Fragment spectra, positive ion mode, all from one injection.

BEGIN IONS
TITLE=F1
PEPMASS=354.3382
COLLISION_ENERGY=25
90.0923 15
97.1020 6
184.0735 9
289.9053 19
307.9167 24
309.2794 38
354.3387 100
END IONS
Best ion formula, uncertain: C22H44NO2+. A better scan would help confirm this. RT 1425 s.

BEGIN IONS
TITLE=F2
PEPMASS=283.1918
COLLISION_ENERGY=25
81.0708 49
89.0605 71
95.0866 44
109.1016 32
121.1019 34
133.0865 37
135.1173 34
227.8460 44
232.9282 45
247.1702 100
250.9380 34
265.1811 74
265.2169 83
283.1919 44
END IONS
Likely formula C16H26O4 ([M+H]+, ion C16H27O4+). (p = 0.76) The spectrum may be mixed. RT 1422 s.
Peak assignments: 81.0708 C6H9+; 95.0866 C7H11+; 109.1016 C8H13+; 121.1019 C9H13+; 135.1173 C10H15+; 283.1919 C16H27O4+ (precursor)

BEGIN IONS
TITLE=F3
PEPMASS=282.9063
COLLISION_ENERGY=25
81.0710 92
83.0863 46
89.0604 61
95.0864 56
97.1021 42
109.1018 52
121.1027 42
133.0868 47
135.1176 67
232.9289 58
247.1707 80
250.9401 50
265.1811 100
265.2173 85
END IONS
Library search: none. No formula scored well. Fragments with one fitting formula: 81.0710 C6H9+. The spectrum may be mixed. RT 1430 s.

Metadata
Sample origin: Mus musculus
Instrument: Thermo Q Exactive Plus Orbitrap
Method: positive mode, reversed phase C18
Treatment: normal diet
Material: liver
Genotype: wild type
Time: 16 weeks
Sample: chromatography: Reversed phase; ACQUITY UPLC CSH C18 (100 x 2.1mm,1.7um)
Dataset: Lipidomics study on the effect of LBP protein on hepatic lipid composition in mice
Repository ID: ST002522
